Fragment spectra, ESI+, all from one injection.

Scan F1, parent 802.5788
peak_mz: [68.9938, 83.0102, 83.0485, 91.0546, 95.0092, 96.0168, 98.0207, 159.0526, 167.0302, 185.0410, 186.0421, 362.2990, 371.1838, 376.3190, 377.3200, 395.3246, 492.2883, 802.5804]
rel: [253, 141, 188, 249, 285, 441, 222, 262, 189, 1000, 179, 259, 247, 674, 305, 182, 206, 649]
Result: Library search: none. No confident formula. By mass alone: 91.0546 C7H7+. It comes off at 625 s.

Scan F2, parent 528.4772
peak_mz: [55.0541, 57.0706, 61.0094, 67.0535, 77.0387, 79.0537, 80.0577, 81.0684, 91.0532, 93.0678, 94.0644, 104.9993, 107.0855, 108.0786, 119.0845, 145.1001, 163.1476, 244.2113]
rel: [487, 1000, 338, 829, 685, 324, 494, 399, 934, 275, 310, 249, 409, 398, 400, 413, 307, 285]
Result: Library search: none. No confident formula. By mass alone: 163.1476 C12H19+, 107.0855 C8H11+, 94.0644 C6H8N+, 79.0537 C6H7+, 77.0387 C6H5+, 67.0535 C5H7+, 57.0706 C4H9+, 55.0541 C4H7+. It comes off at 616 s.

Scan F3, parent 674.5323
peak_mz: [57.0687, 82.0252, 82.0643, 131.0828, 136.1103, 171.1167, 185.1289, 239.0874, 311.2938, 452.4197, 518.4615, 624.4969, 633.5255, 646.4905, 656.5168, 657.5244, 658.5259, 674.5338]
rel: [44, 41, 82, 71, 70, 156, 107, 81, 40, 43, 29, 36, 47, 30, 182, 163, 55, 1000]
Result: Ion formula probably C39H73NNaO6+. This ion alone may not settle the call. It comes off at 619 s.

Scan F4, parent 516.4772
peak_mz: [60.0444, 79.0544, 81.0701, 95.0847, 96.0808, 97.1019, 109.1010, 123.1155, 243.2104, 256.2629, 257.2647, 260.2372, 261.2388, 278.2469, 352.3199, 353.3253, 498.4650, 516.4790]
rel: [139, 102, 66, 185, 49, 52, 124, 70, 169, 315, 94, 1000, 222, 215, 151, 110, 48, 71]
label: ["C2H6NO+", "C6H7+", "C6H9+", "C7H11+", "C6H10N+", "C7H13+", "C8H13+", null, "C18H27+", "C16H34NO+", null, "C18H30N+", null, "C18H32NO+", "C22H42NO2+ (C12H20 lost)", null, "C34H60NO+ (H2O lost)", "C34H62NO2+ precursor"]
Result: Probably Cer 34:3;O2, C34H63NO3, as [M+H-H2O]+. Confidence 0.70. It comes off at 622 s.

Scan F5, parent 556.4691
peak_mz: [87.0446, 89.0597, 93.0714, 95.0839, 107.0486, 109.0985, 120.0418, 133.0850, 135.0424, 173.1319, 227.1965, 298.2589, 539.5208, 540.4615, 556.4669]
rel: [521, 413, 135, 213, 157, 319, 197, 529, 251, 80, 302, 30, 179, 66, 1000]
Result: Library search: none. No confident formula. By mass alone: 173.1319 C13H17+, 89.0597 C4H9O2+, 87.0446 C4H7O2+. It comes off at 626 s.

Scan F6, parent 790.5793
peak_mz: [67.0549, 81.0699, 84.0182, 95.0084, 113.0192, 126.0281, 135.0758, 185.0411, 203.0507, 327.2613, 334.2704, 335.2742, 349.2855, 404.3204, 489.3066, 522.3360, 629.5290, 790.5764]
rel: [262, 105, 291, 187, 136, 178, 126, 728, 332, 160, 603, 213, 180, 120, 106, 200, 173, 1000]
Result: Ion formula probably C46H81NO7P+. This scan alone may not settle the call. It comes off at 622 s.

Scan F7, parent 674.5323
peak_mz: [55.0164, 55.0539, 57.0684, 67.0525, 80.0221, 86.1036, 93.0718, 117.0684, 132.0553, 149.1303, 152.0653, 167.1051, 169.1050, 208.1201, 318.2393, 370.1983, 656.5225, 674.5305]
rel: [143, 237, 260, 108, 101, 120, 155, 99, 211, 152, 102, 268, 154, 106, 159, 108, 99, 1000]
label: ["CH4NaO+", "C4H7+", null, null, null, null, null, null, null, null, null, "C8H16NaO2+", null, null, "C18H33NNaO2+", null, "C39H71NNaO5+ (H2O lost)", "C39H73NNaO6+ precursor"]
Result: Ion formula probably C39H73NNaO6+. This ion alone may not settle the call. Confidence 0.82. It comes off at 618 s.

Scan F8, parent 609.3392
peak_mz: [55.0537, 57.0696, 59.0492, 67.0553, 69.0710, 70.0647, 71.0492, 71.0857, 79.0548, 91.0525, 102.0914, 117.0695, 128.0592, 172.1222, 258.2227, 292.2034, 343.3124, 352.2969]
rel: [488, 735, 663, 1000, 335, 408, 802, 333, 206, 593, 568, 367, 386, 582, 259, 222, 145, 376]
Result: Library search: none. No confident formula. By mass alone: 117.0695 C9H9+, 102.0914 C5H12NO+, 79.0548 C6H7+, 71.0857 C5H11+, 71.0492 C4H7O+, 70.0647 C4H8N+, 59.0492 C3H7O+, 57.0696 C4H9+, 55.0537 C4H7+. It comes off at 617 s.

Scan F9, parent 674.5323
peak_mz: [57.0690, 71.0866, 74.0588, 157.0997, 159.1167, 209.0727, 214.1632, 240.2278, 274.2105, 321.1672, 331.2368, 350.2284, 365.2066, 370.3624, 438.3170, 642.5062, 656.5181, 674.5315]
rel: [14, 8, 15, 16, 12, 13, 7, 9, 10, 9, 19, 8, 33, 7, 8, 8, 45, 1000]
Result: Ion formula probably C39H73NNaO6+. This ion alone may not settle the call. It comes off at 621 s.

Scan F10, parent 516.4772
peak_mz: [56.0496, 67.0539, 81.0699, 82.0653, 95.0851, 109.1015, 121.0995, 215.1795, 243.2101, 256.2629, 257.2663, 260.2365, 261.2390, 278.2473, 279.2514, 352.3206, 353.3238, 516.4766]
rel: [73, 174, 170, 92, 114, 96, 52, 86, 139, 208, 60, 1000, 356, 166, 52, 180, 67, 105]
label: ["C3H6N+", "C5H7+", "C6H9+", "C5H8N+", "C7H11+", "C8H13+", null, "C16H23+", "C18H27+", "C16H34NO+", null, "C18H30N+", null, "C18H32NO+", null, "C22H42NO2+ (C12H20 lost)", null, "C34H62NO2+ precursor"]
Result: Probably Cer 34:3;O2, C34H63NO3, as [M+H-H2O]+. Confidence 0.70. It comes off at 623 s.

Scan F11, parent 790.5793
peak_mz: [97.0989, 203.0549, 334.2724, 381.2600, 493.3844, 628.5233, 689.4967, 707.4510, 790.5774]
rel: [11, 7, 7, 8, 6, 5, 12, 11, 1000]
label: [null, "C8H11O6+", null, "C20H38NaO5+", "C28H54NaO5+", null, null, null, "C44H81NNaO9+ precursor"]
Result: Tentatively the lipid HexCer 38:3;O3 (C44H81NO9, [M+Na]+). Confidence 0.61. It comes off at 622 s.

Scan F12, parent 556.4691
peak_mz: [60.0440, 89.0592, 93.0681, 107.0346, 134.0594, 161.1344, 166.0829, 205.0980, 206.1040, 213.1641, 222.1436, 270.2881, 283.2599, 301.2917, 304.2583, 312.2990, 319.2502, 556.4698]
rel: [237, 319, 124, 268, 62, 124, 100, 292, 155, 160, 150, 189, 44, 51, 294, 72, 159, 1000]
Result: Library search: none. No confident formula. By mass alone: 89.0592 C4H9O2+, 60.0440 C2H6NO+. It comes off at 625 s.

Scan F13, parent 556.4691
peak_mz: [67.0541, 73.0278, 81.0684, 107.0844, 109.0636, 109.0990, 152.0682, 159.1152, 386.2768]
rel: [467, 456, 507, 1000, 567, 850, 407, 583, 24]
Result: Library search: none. No confident formula. By mass alone: 73.0278 C3H5O2+, 67.0541 C5H7+. It comes off at 625 s.

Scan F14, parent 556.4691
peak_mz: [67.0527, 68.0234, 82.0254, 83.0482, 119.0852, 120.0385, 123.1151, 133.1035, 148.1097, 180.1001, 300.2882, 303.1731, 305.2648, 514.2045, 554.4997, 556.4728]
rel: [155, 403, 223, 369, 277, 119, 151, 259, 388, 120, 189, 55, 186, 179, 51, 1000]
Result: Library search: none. No confident formula. By mass alone: 119.0852 C9H11+, 68.0234 C2H2N3+. It comes off at 624 s.

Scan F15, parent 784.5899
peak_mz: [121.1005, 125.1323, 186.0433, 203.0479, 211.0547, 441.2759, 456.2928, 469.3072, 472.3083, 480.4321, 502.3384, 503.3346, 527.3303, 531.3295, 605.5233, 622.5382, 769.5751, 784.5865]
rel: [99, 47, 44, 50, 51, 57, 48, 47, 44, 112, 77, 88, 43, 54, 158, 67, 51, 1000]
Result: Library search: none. No confident formula. Precursor loses C6H10O5 to 622.5382. By mass alone: 125.1323 C9H17+, 121.1005 C9H13+. It comes off at 616 s.

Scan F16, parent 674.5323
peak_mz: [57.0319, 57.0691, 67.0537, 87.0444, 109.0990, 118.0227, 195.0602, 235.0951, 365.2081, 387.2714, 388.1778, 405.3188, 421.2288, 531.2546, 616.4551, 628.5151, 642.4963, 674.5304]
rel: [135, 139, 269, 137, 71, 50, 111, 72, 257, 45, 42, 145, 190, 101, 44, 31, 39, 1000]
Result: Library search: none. No confident formula. By mass alone: 87.0444 C4H7O2+, 67.0537 C5H7+, 57.0691 C4H9+. It comes off at 623 s.

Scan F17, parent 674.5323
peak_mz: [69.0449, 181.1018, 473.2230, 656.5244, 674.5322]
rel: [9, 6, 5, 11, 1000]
label: [null, "C14H13+", null, "C39H71NNaO5+ (H2O lost)", "C39H73NNaO6+ precursor"]
Result: Ion formula probably C39H73NNaO6+. This ion alone may not settle the call. Confidence 0.63. It comes off at 621 s.

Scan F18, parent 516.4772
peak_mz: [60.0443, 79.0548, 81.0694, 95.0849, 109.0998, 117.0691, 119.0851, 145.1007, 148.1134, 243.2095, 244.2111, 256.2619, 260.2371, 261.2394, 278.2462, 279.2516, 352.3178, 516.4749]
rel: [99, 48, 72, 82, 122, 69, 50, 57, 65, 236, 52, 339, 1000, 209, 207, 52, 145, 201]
label: ["C2H6NO+", "C6H7+", "C6H9+", "C7H11+", null, "C9H9+", "C9H11+", "C11H13+", null, "C18H27+", null, "C16H34NO+", "C18H30N+", null, "C18H32NO+", null, null, "C34H62NO2+ precursor"]
Result: Probably Cer 34:3;O2, C34H63NO3, as [M+H-H2O]+. Confidence 0.71. It comes off at 626 s.

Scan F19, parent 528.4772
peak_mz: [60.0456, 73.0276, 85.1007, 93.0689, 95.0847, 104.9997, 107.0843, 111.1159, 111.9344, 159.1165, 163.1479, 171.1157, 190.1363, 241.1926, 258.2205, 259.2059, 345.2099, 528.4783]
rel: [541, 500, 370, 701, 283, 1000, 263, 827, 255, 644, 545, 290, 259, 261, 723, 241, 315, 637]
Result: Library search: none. No confident formula. By mass alone: 163.1479 C12H19+, 159.1165 C12H15+, 111.1159 C8H15+, 95.0847 C7H11+, 93.0689 C7H9+, 85.1007 C6H13+, 73.0276 C3H5O2+. It comes off at 615 s.

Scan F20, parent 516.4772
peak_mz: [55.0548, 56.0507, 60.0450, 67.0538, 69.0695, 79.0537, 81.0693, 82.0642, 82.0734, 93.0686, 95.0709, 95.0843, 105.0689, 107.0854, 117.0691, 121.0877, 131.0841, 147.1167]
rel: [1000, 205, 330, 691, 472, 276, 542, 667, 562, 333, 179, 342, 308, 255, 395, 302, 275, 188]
label: ["C4H7+", null, "C2H6NO+", "C5H7+", "C5H9+", "C6H7+", "C6H9+", "C5H8N+", null, null, null, null, "C8H9+", "C8H11+", "C9H9+", "C8H11N+•", null, "C11H15+"]
Result: Ion formula probably C34H62NO2+. This scan alone may not settle the call. Confidence 0.90. It comes off at 619 s.

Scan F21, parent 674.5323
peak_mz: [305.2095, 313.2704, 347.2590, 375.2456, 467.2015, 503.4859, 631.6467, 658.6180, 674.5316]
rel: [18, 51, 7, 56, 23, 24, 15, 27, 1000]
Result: Ion formula probably C39H73NNaO6+. This ion alone may not settle the call. It comes off at 623 s.

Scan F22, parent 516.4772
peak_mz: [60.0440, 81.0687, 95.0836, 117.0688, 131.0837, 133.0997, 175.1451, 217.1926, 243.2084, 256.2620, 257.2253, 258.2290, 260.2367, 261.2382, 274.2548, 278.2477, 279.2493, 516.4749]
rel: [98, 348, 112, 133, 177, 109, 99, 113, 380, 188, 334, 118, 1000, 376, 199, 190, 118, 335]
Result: Probably Cer 34:3;O2, C34H63NO3, as [M+H-H2O]+. It comes off at 617 s.

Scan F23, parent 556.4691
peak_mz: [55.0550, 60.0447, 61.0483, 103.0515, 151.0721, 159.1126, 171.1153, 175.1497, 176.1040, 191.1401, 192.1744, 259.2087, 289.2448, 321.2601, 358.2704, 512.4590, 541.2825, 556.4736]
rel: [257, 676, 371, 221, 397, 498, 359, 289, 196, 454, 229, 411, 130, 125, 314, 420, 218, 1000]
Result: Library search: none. No confident formula. By mass alone: 60.0447 C2H6NO+, 55.0550 C4H7+. It comes off at 618 s.

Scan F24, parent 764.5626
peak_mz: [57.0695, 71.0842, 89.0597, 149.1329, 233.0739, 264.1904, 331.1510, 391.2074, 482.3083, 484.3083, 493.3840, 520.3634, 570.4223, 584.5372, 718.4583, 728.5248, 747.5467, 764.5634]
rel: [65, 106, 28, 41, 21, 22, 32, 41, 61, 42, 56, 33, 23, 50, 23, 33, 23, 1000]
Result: Ion formula probably C44H79NO7P+. This scan alone may not settle the call. It comes off at 617 s.

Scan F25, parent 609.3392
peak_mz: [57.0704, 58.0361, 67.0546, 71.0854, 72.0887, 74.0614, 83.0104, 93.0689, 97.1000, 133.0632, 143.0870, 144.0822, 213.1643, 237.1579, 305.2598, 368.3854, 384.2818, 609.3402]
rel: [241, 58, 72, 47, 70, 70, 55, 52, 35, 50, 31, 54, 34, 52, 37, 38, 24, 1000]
label: ["C4H9+", null, "C5H7+", "C5H11+", null, null, "C2H4NaO2+", "C7H9+", null, "C7H10NaO+", null, null, "C16H21+", null, null, null, null, "C34H50NaO8+ precursor"]
Result: Ion formula probably C34H50NaO8+. This scan alone may not settle the call. Confidence 0.77. It comes off at 617 s.

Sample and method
Species: Tunicata
Mass spectrometer: 6545 Q-TOF LC/MS
Preparation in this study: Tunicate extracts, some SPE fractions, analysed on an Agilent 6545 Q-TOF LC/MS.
Material: tunicate
Method: Agilent 6545 Q-TOF LC/MS
Title: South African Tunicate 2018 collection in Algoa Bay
